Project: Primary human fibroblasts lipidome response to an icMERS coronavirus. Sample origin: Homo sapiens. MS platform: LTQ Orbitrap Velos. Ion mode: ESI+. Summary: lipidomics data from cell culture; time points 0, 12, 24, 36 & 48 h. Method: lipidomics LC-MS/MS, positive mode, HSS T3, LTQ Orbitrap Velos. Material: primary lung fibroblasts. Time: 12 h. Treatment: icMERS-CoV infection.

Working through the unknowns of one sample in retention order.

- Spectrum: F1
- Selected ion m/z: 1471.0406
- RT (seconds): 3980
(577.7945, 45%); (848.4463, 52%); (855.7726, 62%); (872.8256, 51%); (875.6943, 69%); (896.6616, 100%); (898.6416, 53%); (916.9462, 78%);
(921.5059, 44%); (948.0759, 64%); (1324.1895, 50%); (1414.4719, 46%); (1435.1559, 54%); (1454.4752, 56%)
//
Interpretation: Best ion formula, uncertain: C81H150NO17P2+. This scan alone may not settle the call. Some main peaks are unassigned, so the spectrum may be mixed.

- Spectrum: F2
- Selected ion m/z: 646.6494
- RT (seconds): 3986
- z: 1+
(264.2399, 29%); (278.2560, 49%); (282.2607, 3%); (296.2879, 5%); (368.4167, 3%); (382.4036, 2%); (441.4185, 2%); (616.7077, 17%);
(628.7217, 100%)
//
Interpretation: Ion formula C43H84NO2+; adduct and structure open. This scan alone may not settle the call. Some main peaks are unassigned, so the spectrum may be mixed.

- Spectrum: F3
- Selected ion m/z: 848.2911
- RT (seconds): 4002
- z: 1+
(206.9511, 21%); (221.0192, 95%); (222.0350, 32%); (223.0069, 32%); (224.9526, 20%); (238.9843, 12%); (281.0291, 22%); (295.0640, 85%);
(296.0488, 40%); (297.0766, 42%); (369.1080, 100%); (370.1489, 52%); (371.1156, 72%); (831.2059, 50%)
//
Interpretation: Reads as siloxane background ion. This scan alone may not settle the call.

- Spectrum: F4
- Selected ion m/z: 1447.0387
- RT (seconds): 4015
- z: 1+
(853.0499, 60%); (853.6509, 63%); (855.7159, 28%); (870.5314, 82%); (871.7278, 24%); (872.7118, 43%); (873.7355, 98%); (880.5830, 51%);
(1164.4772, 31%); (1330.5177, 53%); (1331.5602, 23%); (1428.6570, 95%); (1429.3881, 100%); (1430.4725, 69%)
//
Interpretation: Best ion formula, uncertain: C79H150NO17P2+. Some main peaks are unassigned, so the spectrum may be mixed.

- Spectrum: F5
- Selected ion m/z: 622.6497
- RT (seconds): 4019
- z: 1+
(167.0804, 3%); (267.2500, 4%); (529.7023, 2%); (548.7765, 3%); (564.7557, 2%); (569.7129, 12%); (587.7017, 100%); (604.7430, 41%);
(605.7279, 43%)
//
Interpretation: Ion formula C41H84NO2+; adduct and structure open. This scan alone may not settle the call. Some main peaks are unassigned, so the spectrum may be mixed.

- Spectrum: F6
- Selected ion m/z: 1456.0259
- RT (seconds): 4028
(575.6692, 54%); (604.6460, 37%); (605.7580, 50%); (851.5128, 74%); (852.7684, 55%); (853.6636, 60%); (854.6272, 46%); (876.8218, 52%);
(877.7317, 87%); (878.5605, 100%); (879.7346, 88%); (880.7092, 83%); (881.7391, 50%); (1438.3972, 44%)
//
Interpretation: Best ion formula, uncertain: C81H149O17P2+. This ion alone may not settle the call. Some main peaks are unassigned, so the spectrum may be mixed.

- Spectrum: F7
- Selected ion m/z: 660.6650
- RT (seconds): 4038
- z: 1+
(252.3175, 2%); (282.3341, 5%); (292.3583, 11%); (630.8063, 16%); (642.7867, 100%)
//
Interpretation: Ion formula C44H86NO2+; adduct and structure open. This scan alone may not settle the call. Some main peaks are unassigned, so the spectrum may be mixed.

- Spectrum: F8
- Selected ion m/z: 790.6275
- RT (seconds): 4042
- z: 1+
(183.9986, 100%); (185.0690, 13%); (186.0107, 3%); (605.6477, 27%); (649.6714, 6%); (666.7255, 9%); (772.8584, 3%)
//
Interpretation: Best ion formula, uncertain: C44H89NO8P+. This scan alone may not settle the call.

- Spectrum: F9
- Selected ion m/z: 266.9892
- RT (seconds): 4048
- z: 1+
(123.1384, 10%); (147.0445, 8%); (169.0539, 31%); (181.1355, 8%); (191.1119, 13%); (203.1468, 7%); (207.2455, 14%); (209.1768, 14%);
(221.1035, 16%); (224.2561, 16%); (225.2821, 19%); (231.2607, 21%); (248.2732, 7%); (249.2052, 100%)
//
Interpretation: Reads as inorganic or metal-containing ion. This scan alone may not settle the call.

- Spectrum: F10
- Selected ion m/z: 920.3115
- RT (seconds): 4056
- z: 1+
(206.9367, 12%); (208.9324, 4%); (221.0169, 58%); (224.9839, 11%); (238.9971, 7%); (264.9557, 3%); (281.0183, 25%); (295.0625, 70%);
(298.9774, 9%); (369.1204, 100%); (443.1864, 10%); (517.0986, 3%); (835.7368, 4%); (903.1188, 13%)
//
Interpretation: Reads as siloxane background ion. This scan alone may not settle the call.

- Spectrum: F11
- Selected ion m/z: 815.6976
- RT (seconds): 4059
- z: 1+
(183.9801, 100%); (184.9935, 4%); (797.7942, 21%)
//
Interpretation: Best ion formula, uncertain: C47H96N2O6P+. This ion alone may not settle the call.

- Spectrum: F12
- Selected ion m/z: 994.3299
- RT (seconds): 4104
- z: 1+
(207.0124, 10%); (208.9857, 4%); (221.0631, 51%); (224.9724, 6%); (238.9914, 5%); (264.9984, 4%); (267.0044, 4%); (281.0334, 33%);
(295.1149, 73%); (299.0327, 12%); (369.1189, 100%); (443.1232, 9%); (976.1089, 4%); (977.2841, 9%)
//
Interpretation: Reads as siloxane background ion. This scan alone may not settle the call.

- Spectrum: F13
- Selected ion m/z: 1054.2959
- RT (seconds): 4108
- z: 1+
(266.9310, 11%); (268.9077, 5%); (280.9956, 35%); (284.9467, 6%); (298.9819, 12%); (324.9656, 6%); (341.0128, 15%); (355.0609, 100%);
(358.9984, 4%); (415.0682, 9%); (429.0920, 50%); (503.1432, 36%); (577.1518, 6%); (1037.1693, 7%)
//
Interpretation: Reads as siloxane background ion. This scan alone may not settle the call.

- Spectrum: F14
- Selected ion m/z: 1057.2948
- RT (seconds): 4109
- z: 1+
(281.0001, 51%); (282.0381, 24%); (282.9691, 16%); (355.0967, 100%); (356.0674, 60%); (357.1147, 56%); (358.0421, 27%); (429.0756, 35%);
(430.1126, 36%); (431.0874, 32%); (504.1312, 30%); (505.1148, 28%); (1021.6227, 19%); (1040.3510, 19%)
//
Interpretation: Reads as siloxane background ion. This scan alone may not settle the call.

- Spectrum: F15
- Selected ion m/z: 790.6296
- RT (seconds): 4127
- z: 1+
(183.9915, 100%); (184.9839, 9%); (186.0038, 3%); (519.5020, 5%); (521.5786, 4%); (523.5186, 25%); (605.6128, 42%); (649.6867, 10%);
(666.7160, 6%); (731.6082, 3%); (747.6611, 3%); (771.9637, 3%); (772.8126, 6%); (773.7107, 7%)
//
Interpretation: Best ion formula, uncertain: C44H89NO8P+. This scan alone may not settle the call.
Annotated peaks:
- 184.9839 C3H6O7P+
- 183.9915 C7H5O4P+•

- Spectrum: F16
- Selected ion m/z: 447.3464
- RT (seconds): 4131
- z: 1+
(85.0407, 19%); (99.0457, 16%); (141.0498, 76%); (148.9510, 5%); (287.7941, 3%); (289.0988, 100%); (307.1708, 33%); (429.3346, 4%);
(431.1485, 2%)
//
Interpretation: Best ion formula, uncertain: C28H47O4+. Some main peaks are unassigned, so the spectrum may be mixed.

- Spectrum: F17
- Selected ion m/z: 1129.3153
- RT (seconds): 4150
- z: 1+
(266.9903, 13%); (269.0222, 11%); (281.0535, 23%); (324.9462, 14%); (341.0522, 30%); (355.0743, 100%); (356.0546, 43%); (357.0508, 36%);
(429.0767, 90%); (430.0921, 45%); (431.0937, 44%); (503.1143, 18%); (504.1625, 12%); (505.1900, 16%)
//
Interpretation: Reads as siloxane background ion. This scan alone may not settle the call.

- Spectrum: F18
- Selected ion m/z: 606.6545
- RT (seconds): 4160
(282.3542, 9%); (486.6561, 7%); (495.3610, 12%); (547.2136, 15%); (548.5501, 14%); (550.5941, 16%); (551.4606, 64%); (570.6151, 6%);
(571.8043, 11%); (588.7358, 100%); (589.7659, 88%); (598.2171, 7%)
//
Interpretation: Reads as inorganic or metal-containing ion.

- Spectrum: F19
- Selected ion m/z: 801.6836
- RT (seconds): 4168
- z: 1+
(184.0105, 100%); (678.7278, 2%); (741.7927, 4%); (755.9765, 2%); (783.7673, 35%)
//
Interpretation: Best ion formula, uncertain: C46H94N2O6P+.

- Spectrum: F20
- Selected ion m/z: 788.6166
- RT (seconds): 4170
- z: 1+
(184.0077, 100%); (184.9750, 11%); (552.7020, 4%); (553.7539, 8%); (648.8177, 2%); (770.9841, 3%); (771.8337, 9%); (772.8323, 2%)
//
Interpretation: Best ion formula, uncertain: C44H87NO8P+. Class: Glycerophospholipids.

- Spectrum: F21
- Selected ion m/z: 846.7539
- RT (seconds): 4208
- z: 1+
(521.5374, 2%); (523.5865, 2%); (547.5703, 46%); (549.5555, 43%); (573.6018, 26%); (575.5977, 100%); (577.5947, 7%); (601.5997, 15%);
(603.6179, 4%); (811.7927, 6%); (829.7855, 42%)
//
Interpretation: Best ion formula, uncertain: C53H100NO6+. This scan alone may not settle the call.

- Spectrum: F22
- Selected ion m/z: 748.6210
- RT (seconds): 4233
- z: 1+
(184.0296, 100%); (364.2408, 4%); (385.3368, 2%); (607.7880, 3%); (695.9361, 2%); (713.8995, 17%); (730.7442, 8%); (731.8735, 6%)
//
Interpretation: Best ion formula, uncertain: C42H87NO7P+. This scan alone may not settle the call.

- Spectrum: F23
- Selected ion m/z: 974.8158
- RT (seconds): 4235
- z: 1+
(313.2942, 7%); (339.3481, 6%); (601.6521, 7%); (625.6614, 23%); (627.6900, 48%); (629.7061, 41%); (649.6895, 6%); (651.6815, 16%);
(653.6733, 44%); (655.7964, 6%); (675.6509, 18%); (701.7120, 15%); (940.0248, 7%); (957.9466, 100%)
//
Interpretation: Best ion formula, uncertain: C63H108NO6+.

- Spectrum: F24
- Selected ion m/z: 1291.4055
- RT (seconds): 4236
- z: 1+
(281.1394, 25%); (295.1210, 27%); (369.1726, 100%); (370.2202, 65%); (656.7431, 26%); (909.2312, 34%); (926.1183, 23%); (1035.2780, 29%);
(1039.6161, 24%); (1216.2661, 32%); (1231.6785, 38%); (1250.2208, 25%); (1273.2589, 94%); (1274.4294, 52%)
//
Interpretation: Reads as siloxane background ion. This scan alone may not settle the call.

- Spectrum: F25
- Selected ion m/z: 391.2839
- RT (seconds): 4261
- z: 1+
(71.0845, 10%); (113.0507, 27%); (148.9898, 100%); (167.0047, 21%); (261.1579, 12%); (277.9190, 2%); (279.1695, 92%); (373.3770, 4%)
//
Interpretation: Best ion formula, uncertain: C24H39O4+. This scan alone may not settle the call. Some main peaks are unassigned, so the spectrum may be mixed.

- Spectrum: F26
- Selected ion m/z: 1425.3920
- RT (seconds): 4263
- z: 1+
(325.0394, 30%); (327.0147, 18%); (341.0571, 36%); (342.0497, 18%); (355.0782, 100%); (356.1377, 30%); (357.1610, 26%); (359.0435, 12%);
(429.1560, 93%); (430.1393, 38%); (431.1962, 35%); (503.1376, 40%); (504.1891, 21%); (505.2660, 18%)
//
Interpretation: Reads as siloxane background ion. This scan alone may not settle the call.

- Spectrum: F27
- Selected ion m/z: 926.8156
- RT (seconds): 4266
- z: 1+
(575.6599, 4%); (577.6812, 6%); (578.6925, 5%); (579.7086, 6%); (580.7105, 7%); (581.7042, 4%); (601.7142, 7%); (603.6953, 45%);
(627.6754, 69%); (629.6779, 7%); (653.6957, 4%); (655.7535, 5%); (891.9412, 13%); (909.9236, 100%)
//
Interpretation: Best ion formula, uncertain: C59H108NO6+. Some main peaks are unassigned, so the spectrum may be mixed.

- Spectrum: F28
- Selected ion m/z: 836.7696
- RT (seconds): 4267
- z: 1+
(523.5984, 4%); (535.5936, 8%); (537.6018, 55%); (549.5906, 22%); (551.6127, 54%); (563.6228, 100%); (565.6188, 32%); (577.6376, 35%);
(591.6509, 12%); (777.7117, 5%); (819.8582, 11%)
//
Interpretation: Ion formula C52H102NO6+; adduct and structure open. This scan alone may not settle the call.

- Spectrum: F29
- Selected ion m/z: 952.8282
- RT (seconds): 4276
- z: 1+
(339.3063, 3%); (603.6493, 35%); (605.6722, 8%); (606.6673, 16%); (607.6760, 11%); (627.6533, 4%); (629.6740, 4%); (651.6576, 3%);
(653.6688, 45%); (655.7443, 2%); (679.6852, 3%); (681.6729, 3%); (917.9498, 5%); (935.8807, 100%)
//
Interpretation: Ion formula C61H110NO6+; adduct and structure open. This scan alone may not settle the call.
